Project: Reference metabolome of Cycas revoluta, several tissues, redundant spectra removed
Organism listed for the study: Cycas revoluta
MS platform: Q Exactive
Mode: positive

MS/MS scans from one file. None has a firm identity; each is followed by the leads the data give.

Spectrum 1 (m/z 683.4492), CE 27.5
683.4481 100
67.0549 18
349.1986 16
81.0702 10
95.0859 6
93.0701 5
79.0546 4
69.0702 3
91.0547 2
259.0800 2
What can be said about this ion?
Fragments with one fitting formula: 95.0859 C7H11+, 93.0701 C7H9+, 91.0547 C7H7+, 81.0702 C6H9+, 79.0546 C6H7+, 69.0702 C5H9+, 67.0549 C5H7+. Formula candidates: C39H64NaO8+, score 0.27. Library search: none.

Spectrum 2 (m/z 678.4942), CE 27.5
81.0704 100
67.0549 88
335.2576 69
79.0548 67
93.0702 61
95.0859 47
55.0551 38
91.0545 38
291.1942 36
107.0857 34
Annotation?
Formula candidates: C39H68NO8+, score 0.84. The first would be C39H67NO8 as [M+H]+. Assuming C39H68NO8+: peaks explained: 335.2576 C21H35O3+, 107.0857 C8H11+, 95.0859 C7H11+, 93.0702 C7H9+, 91.0545 C7H7+, 81.0704 C6H9+, 79.0548 C6H7+, 67.0549 C5H7+, 55.0551 C4H7+. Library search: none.

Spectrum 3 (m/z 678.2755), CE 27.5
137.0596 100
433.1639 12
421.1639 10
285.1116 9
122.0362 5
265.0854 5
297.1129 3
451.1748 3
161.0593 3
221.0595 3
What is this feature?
Best ion formula, uncertain: C33H44NO14+.
Fragment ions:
421.1639 = C25H25O6+
285.1116 = C17H17O4+
265.0854 = C17H13O3+
137.0596 = C8H9O2+
